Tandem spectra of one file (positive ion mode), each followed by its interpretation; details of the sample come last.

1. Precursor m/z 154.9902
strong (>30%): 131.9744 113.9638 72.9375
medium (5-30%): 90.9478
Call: Likely inorganic or metal-containing ion. Retention 7.7 min.

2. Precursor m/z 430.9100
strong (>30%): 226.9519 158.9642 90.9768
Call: Likely inorganic or metal-containing ion. Retention 7.8 min.

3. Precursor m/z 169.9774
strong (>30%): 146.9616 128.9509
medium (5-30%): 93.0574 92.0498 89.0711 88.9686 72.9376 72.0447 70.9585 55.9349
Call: Likely inorganic or metal-containing ion. Retention 7.9 min.

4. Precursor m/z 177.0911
strong (>30%): 177.0910 [C11H13O2+ precursor]
medium (5-30%): 153.9375 149.0966 [C10H13O+] 134.0972 121.0656 [C8H9O+] 119.0498 [C8H7O+] 111.9689 91.0550 [C7H7+] 88.0220
weak (<5%): 162.0695 154.1630 110.1288 93.0987
Call: Likely formula C11H12O2 ([M+H]+, ion C11H13O2+). Retention 7.9 min.
Possible structures for C11H12O2 [M+H]+ (probability): 3-(4-methoxyphenyl)-2-methylprop-2-enal, COc1ccc(C=C(C)C=O)cc1 22% | 2,2-dimethyl-3H-1-benzofuran-6-carbaldehyde, CC1(C)Cc2ccc(C=O)cc2O1 5% | something else 73%

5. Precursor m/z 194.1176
strong (>30%): 194.1177 [C11H16NO2+ precursor] 135.0441 [C8H7O2+]
medium (5-30%): 112.9668 111.9685 58.0657 [C3H8N+]
weak (<5%): 148.9770 129.9792 107.0491 [C7H7O+] 71.9522
Call: Likely formula C11H16NO2 ([M]+, ion C11H16NO2+). Retention 8.0 min.
Possible structures for C11H16NO2 [M]+ (probability): (4-carboxyphenyl)methyl-trimethylazanium, C[N+](C)(C)Cc1ccc(C(=O)O)cc1 53% | something else 47%

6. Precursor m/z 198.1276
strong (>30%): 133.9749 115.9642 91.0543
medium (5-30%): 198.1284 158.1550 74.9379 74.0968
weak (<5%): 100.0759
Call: The ion is C14H16N+. Some main peaks are unassigned, so the spectrum may be mixed. Retention 8.0 min.

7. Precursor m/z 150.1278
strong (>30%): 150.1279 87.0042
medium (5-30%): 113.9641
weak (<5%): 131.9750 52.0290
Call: Best ion formula, uncertain: C10H16N+. Retention 8.0 min.

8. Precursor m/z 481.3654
strong (>30%): 481.3662 [C30H50NaO3+ precursor]
medium (5-30%): 329.2451 [C20H34NaO2+] 191.1046 [C10H16NaO2+]
weak (<5%): 426.7688 392.8668 190.9470 91.9137
Call: Best ion formula, uncertain: C30H50NaO3+. This scan alone may not settle the call. Retention 8.0 min.

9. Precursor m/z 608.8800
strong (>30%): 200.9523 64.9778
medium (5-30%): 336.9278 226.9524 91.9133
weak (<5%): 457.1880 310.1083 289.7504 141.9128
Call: Likely inorganic or metal-containing ion. Retention 8.1 min.

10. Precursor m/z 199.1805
strong (>30%): 199.1814 [C11H23N2O+ precursor] 158.1539 [C9H20NO+] 117.9596 91.0544 [C7H7+] 90.9768 74.0968 [C4H12N+]
medium (5-30%): 156.0651 135.9702 116.9620 115.9642 100.0759 [C5H10NO+] 92.0578
weak (<5%): 133.0672
Call: Best ion formula, uncertain: C11H23N2O+. Retention 8.1 min.

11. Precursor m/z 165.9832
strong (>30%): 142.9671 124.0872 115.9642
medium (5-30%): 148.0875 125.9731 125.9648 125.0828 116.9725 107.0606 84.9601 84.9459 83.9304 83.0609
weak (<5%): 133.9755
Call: Likely inorganic or metal-containing ion. Retention 8.2 min.

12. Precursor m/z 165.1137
strong (>30%): 165.1143 [C8H13N4+ precursor] 148.0869 [C8H10N3+] 142.9672 124.0870 [C6H10N3+] 115.9641 107.0605 [C6H7N2+] 83.0606 [C4H7N2+]
medium (5-30%): 133.9742
weak (<5%): 119.0857
Call: Best ion formula, uncertain: C8H13N4+. Retention 8.2 min.

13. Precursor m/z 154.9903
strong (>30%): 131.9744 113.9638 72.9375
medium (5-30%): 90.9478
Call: Likely inorganic or metal-containing ion. Retention 8.2 min.

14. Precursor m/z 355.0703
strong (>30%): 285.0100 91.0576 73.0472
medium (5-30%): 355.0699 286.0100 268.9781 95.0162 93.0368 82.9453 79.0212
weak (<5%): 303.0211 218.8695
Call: Likely siloxane background ion. Retention 8.3 min.

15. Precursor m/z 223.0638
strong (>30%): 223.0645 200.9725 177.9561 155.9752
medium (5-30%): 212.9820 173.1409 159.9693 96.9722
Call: Likely metal adduct ion. Retention 8.3 min.

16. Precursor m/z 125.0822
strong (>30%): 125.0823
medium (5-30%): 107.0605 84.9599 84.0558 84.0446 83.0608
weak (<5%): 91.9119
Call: Best ion formula, uncertain: C5H9N4+. Retention 8.3 min.

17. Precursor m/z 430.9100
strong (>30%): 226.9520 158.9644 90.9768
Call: Likely inorganic or metal-containing ion. Retention 8.3 min.

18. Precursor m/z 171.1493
strong (>30%): 171.1496 [C9H19N2O+ precursor] 89.0711 [C3H9N2O+] 72.0448 [C3H6NO+]
medium (5-30%): 148.9773 147.9693 130.9668 83.0858 [C6H11+] 72.9375
weak (<5%): 116.9721 55.0549 [C4H7+]
Call: [M+H]+ of C9H18N2O; best candidate, uncertain: 3-Cyclohexyl-1,1-dimethylurea, CN(C)C(=O)NC1CCCCC1. Retention 8.3 min.
Possible structures for C9H18N2O [M+H]+ (probability): 3-Cyclohexyl-1,1-dimethylurea, CN(C)C(=O)NC1CCCCC1 59% | something else 41%

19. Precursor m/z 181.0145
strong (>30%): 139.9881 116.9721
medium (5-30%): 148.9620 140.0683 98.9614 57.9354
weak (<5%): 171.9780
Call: Likely inorganic or metal-containing ion. Retention 8.3 min.

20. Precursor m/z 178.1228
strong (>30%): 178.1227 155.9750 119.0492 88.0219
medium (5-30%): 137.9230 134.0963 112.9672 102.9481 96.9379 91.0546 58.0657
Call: The ion is C11H16NO+. Retention 8.4 min.

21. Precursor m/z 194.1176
strong (>30%): 194.1178 [C11H16NO2+ precursor] 135.0442 [C8H7O2+]
medium (5-30%): 111.9687 58.0657 [C3H8N+]
weak (<5%): 148.9772 130.9663 112.9668 107.0493 [C7H7O+]
Call: The ion is C11H16NO2+. This scan alone may not settle the call. Retention 8.5 min.
Possible structures for C11H16NO2 [M]+ (probability): (4-carboxyphenyl)methyl-trimethylazanium, C[N+](C)(C)Cc1ccc(C(=O)O)cc1 47% | something else 53%

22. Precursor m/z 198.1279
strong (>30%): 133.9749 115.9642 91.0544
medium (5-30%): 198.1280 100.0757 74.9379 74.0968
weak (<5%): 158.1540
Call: The ion is C14H16N+. Some main peaks are unassigned, so the spectrum may be mixed. Retention 8.5 min.

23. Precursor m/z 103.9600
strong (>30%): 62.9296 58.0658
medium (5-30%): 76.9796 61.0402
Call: Likely inorganic or metal-containing ion. This scan alone may not settle the call. Retention 8.5 min.

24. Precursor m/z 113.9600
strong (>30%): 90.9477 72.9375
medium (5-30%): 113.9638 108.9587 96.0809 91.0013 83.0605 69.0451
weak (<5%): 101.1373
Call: Likely inorganic or metal-containing ion. Retention 8.5 min.

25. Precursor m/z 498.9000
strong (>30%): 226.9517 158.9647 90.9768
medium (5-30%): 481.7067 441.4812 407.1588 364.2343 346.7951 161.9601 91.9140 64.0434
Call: Reads as salt cluster ion (C7H3O10F6Na6+). Retention 8.5 min.

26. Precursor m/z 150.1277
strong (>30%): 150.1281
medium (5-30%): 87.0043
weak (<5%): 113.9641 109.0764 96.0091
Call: Best ion formula, uncertain: C10H16N+. Retention 8.5 min.

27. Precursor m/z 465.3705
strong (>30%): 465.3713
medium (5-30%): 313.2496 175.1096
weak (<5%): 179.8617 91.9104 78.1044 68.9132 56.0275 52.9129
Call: The ion is C30H50NaO2+. This scan alone may not settle the call. Retention 8.6 min.

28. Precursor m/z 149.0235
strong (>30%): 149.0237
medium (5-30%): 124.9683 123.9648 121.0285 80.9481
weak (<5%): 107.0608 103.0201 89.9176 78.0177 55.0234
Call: The ion is C8H5O3+. Retention 8.6 min.

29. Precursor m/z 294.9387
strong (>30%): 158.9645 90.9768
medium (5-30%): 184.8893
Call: Likely inorganic or metal-containing ion. Retention 8.6 min.

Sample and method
Species: Rattus norvegicus
MS platform: Q Exactive
Preparation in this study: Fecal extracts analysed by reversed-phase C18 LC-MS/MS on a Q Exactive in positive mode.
Sample: treatment: prebiotic diet; material: feces; setting: chronic disruption of rhythms
Title: ONR Primary - Rat - fecal
